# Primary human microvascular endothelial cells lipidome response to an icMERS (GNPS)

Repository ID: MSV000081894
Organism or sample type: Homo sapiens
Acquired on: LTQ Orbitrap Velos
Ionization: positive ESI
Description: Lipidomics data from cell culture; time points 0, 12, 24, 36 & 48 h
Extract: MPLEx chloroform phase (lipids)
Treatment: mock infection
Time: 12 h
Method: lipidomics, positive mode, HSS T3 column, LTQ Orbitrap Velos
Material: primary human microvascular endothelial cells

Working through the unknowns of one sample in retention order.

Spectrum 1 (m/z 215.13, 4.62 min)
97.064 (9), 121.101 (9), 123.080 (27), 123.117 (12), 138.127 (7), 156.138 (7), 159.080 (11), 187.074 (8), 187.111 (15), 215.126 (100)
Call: Fragments with one fitting formula: 138.127 C9H16N+, 123.117 C9H15+, 121.101 C9H13+.

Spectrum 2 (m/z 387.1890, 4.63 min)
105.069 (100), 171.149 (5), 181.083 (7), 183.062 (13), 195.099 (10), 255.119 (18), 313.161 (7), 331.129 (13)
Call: Fragments with one fitting formula: 105.069 C8H9+.

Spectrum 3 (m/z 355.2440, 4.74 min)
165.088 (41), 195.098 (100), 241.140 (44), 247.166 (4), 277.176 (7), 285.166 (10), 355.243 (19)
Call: No annotation.

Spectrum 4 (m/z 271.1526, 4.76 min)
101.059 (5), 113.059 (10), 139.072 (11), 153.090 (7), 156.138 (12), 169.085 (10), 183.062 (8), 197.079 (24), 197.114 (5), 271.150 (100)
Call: Fragments with one fitting formula: 113.059 C6H9O2+, 101.059 C5H9O2+.

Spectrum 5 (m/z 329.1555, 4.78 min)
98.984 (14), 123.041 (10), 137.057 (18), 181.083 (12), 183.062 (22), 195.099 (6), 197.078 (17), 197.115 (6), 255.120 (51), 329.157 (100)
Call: No annotation.

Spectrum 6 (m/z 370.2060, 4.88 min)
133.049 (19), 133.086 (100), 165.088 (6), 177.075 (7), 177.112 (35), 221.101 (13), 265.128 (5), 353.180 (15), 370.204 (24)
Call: Fragments with one fitting formula: 133.086 C6H13O3+, 133.049 C5H9O4+. Possible markers: 133.086 (polyethylene glycol unit).

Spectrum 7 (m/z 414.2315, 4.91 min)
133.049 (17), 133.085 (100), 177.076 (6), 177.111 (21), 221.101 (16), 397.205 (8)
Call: Fragments with one fitting formula: 133.085 C6H13O3+, 133.049 C5H9O4+. Possible markers: 133.085 (polyethylene glycol unit).

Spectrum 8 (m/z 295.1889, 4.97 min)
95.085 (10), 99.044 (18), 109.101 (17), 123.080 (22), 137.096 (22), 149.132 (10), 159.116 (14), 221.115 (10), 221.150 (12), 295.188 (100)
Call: Fragments with one fitting formula: 159.116 C12H15+, 149.132 C11H17+, 137.096 C9H13O+, 123.080 C8H11O+, 109.101 C8H13+, 99.044 C5H7O2+, 95.085 C7H11+.

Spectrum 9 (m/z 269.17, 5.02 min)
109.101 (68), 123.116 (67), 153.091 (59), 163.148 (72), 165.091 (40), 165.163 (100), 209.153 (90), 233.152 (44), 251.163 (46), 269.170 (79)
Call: No confident match or formula.

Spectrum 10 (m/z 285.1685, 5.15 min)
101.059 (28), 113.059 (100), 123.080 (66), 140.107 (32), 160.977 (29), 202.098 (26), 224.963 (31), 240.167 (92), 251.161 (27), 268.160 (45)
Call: Fragments with one fitting formula: 140.107 C8H14NO+, 123.080 C8H11O+, 113.059 C6H9O2+, 101.059 C5H9O2+.

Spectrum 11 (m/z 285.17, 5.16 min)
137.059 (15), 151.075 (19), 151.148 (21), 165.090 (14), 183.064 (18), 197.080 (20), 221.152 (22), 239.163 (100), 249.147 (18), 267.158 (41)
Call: Fragments with one fitting formula: 151.148 C11H19+.

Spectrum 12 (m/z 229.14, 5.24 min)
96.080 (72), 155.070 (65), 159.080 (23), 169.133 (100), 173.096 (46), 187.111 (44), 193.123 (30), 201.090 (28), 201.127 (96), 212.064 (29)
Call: Fragments with one fitting formula: 169.133 C9H17N2O+, 96.080 C6H10N+.

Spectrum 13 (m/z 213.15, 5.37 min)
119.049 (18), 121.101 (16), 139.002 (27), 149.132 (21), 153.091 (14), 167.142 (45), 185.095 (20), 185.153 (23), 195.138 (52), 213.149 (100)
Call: Fragments with one fitting formula: 153.091 C9H13O2+, 149.132 C11H17+.

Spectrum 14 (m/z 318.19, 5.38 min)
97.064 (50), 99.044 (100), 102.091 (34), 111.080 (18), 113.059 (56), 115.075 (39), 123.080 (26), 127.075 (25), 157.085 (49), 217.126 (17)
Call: Fragments with one fitting formula: 157.085 C8H13O3+, 127.075 C7H11O2+, 115.075 C6H11O2+, 113.059 C6H9O2+, 111.080 C7H11O+, 99.044 C5H7O2+, 97.064 C6H9O+.

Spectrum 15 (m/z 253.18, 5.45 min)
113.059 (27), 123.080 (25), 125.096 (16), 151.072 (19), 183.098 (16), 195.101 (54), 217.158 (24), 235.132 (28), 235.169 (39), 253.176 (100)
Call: Fragments with one fitting formula: 125.096 C8H13O+, 123.080 C8H11O+, 113.059 C6H9O2+.

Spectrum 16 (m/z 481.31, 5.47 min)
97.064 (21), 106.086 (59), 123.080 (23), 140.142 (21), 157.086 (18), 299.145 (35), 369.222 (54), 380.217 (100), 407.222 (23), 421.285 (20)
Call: Fragments with one fitting formula: 157.086 C8H13O3+, 140.142 C9H18N+, 123.080 C8H11O+, 106.086 C4H12NO2+.

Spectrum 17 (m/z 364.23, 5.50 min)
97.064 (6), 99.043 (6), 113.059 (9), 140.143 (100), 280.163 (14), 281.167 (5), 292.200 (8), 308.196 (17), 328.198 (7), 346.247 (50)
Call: Fragments with one fitting formula: 140.143 C9H18N+, 113.059 C6H9O2+, 99.043 C5H7O2+, 97.064 C6H9O+.

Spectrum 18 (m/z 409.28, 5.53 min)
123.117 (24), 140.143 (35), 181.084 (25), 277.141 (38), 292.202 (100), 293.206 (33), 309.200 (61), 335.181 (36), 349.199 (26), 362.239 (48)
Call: Fragments with one fitting formula: 140.143 C9H18N+, 123.117 C9H15+.

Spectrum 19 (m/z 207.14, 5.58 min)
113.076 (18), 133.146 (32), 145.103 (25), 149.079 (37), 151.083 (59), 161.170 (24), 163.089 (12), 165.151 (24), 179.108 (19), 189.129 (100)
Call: No annotation.

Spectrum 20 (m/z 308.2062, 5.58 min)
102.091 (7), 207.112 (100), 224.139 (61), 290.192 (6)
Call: Fragments with one fitting formula: 102.091 C5H12NO+.

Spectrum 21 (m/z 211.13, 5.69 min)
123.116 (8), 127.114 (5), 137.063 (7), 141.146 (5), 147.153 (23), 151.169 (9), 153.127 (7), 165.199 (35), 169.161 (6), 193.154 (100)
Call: Fragments with one fitting formula: 123.116 C9H15+.

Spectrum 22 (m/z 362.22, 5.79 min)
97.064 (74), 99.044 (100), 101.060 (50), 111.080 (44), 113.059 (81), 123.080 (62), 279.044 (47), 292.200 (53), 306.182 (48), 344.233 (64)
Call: Fragments with one fitting formula: 123.080 C8H11O+, 113.059 C6H9O2+, 101.060 C5H9O2+, 99.044 C5H7O2+.

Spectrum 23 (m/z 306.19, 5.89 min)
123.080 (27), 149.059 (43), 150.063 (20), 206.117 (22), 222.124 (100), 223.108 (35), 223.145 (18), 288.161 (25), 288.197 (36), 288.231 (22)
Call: Fragments with one fitting formula: 123.080 C8H11O+.

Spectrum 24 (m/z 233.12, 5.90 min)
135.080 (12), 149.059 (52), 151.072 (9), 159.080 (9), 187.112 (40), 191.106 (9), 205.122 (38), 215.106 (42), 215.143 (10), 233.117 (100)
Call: Not annotated.

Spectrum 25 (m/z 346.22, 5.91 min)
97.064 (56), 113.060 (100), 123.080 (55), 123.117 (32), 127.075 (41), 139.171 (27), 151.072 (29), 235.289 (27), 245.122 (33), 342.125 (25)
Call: Fragments with one fitting formula: 127.075 C7H11O2+, 123.117 C9H15+, 123.080 C8H11O+, 113.060 C6H9O2+.

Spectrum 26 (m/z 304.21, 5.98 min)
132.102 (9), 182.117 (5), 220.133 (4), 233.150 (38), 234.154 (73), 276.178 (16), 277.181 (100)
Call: Fragments with one fitting formula: 132.102 C6H14NO2+.

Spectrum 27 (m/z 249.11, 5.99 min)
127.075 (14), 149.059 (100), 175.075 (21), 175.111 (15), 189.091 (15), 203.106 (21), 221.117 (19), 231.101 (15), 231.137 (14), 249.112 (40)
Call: Fragments with one fitting formula: 127.075 C7H11O2+.

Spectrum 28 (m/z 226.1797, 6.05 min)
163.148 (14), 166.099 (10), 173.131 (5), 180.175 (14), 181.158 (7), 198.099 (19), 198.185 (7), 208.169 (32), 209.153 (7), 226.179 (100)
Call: Fragments with one fitting formula: 163.148 C12H19+.

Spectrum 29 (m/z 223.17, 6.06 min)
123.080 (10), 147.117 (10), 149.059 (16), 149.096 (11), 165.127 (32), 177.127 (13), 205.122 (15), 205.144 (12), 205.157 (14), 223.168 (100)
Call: Fragments with one fitting formula: 165.127 C11H17O+, 149.096 C10H13O+, 147.117 C11H15+, 123.080 C8H11O+.

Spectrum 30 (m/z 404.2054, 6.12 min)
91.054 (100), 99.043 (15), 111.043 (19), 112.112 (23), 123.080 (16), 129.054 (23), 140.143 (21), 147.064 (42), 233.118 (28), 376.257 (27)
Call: Fragments with one fitting formula: 140.143 C9H18N+, 129.054 C6H9O3+, 123.080 C8H11O+, 112.112 C7H14N+, 91.054 C7H7+. Possible markers: 91.054 (benzyl or tropylium).

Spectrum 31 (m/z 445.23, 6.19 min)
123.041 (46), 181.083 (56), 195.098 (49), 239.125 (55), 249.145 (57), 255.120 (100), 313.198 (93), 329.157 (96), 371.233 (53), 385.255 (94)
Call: Not annotated.

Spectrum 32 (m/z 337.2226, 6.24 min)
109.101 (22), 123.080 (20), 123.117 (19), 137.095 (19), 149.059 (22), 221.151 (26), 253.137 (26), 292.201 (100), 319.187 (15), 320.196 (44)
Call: Fragments with one fitting formula: 123.117 C9H15+, 123.080 C8H11O+, 109.101 C8H13+.

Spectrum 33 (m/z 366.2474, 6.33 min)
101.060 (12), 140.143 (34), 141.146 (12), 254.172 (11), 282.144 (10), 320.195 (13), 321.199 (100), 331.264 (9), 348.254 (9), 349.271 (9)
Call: Fragments with one fitting formula: 140.143 C9H18N+, 101.060 C5H9O2+.

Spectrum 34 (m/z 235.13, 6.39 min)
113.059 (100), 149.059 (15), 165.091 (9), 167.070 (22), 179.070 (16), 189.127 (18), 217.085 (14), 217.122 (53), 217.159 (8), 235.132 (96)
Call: Fragments with one fitting formula: 113.059 C6H9O2+.
